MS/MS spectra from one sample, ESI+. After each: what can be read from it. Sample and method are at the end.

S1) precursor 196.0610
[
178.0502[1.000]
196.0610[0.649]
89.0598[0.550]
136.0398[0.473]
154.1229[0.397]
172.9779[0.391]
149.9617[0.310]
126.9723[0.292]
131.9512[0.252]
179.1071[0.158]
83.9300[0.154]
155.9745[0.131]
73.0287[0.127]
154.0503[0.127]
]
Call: [M+H]+ of C9H9NO4, probably N-Acetyl Mesalazine, CC(=O)Nc1ccc(O)c(C(=O)O)c1. RT 9.0 min.

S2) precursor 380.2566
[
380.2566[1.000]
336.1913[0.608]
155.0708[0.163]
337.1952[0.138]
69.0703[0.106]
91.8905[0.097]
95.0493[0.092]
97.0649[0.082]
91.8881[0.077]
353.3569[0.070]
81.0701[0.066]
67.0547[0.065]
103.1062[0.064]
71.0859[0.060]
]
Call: Tentative composition C20H39KNO3+. Another ion of the same compound would help confirm this. RT 5.7 min.

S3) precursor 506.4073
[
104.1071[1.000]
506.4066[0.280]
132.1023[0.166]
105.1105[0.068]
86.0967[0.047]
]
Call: Fragments with one fitting formula: 132.1023 C6H14NO2+, 104.1071 C5H14NO+. No confident formula. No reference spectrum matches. RT 5.2 min.

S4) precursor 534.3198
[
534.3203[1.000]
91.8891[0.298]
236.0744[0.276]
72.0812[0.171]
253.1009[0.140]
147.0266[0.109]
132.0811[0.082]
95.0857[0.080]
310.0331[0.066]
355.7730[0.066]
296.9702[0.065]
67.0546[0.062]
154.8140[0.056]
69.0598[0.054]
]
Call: Composition C31H45NNaO5+; not identified further. Another ion of the same compound would help confirm this. RT 5.8 min.

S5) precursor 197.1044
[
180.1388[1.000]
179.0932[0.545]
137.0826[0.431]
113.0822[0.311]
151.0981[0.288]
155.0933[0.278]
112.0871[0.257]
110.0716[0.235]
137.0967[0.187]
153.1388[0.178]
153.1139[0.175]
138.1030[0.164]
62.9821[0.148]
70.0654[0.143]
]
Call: Precursor loses H2O to 179.0932, C2H2O to 155.0933, CH2O2 to 151.0981, C2H4O2 to 137.0826. Fragments with one fitting formula: 155.0933 C6H11N4O+, 153.1139 C7H13N4+, 151.0981 C7H11N4+, 138.1030 C7H12N3+, 137.0967 C9H13O+, 137.0826 C6H9N4+, 113.0822 C4H9N4+, 112.0871 C5H10N3+, 110.0716 C5H8N3+, 70.0654 C4H8N+. No confident formula. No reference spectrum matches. RT 7.3 min.

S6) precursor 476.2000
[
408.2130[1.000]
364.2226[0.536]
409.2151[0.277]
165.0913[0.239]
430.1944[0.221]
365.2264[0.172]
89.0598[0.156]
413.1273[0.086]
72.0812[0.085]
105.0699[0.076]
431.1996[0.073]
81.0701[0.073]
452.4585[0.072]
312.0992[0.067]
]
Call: Precursor loses CH2O2 to 430.1944. Fragments with one fitting formula: 105.0699 C8H9+, 89.0598 C4H9O2+, 81.0701 C6H9+, 72.0812 C4H10N+. No confident formula. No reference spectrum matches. RT 6.3 min.

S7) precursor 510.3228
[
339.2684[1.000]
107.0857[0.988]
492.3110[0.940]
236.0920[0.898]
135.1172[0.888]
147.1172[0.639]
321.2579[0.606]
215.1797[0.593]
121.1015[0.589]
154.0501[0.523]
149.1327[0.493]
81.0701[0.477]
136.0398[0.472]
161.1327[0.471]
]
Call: Tentative composition C31H44NO5+. Estimated probability 0.70. RT 6.2 min.
Ranked candidates for C31H45NO6 [M+H-H2O]+: 20% CC(CCC(=O)Nc1ccc(O)c(C(=O)O)c1)C1CCC2C3CCC4CC(O)CCC4(C)C3CC(O)C12C (in silico); 80% something else
Peaks: 81.0701 = C6H9+; 107.0857 = C8H11+; 121.1015 = C9H13+; 135.1172 = C10H15+; 136.0398 = C7H6NO2+; 147.1172 = C11H15+; 149.1327 = C11H17+; 154.0501 = C7H8NO3+; 161.1327 = C12H17+; 215.1797 = C16H23+; 236.0920 = C12H14NO4+; 321.2579 = C24H33+ (C7H11NO5 lost); 339.2684 = C24H35O+ (C7H9NO4 lost); 492.3110 = C31H42NO4+ (H2O lost)

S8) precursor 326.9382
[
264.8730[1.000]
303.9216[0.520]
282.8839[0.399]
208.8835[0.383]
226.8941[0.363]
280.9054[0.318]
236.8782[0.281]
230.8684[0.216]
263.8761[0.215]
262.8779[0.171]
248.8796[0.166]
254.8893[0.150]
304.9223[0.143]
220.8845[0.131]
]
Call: Likely inorganic or metal-containing ion. Estimated probability 0.80. RT 8.4 min.

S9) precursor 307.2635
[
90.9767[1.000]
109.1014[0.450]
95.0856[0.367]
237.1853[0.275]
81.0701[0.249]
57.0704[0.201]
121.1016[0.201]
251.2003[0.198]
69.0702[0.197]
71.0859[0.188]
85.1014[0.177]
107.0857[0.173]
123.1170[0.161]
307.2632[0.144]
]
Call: Ion C20H35O2+, likely [M+H]+ of C20H34O2; structure open. Estimated probability 0.84. RT 5.7 min.
Peaks: 57.0704 = C4H9+; 69.0702 = C5H9+; 71.0859 = C5H11+; 81.0701 = C6H9+; 85.1014 = C6H13+; 95.0856 = C7H11+; 107.0857 = C8H11+; 109.1014 = C8H13+ (C12H22O2 lost); 121.1016 = C9H13+ (C11H22O2 lost); 123.1170 = C9H15+ (C11H20O2 lost); 237.1853 = C15H25O2+ (C5H10 lost); 251.2003 = C16H27O2+ (C4H8 lost); 307.2632 = precursor

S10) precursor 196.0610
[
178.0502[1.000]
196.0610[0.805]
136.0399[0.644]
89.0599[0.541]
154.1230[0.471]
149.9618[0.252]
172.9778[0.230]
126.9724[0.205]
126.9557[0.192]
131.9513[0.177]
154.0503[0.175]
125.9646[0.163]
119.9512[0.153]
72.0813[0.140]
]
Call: [M+H]+ of C9H9NO4, probably N-Acetyl Mesalazine, CC(=O)Nc1ccc(O)c(C(=O)O)c1. RT 9.3 min.

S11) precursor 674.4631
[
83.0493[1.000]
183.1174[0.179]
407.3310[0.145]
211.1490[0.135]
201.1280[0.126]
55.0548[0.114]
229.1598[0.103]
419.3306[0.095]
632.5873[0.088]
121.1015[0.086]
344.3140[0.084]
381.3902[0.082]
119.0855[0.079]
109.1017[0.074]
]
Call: Ion C39H64NO8+, likely [M+NH4]+ of C39H60O8; structure open. This scan alone may not settle the call. Estimated probability 0.91. RT 6.4 min.
Ranked candidates for C39H60O8 [M+NH4]+: 5% CC=CC(=O)OCC12C(O)CC3(C)C(=CCC4C5(C)CCC(O)C(C)(COC(=O)C(C)=CC)C5CCC43C)C1CC(C)(C)C(O)C2O; 4% CC=C(C)C(=O)OC1C(O)C(C)(C)CC2C3=CCC4C5(C)CCC(O)C(C)(C)C5CCC4(C)C3(C)CC(OC(C)=O)C21COC(C)=O; 4% CC=C(C)C(=O)OC1C(OC(C)=O)C2(CO)C(OC(C)=O)CC3(C)C(=CCC4C5(C)CCC(O)C(C)(C)C5CCC43C)C2CC1(C)C (in silico); 3% CC=C(C)C(=O)OC1C(OC(=O)C(C)=CC)C2(CO)C(CC1(C)C)C1=CCC3C4(C)CCC(O)C(C)C4CCC3(C)C1(C)C(O)C2O; 84% something else
Peaks: 55.0548 = C4H7+; 83.0493 = C5H7O+; 109.1017 = C8H13+; 119.0855 = C9H11+; 121.1015 = C9H13+; 183.1174 = C14H15+; 201.1280 = C14H17O+; 211.1490 = C16H19+; 229.1598 = C16H21O+; 407.3310 = C29H43O+; 419.3306 = C30H43O+

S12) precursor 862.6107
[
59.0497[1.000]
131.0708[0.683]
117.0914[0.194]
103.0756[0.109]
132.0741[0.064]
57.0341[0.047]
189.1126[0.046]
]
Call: Fragments with one fitting formula: 131.0708 C6H11O3+, 117.0914 C6H13O2+, 103.0756 C5H11O2+, 59.0497 C3H7O+. No confident formula. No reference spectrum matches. RT 5.4 min.

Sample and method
Source: Homo sapiens
MS platform: Q Exactive
Preparation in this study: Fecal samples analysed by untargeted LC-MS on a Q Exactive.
Material: feces
Clinical group: inflammatory bowel disease
Dataset: IBD Stool Samples Metabolomics
Accession: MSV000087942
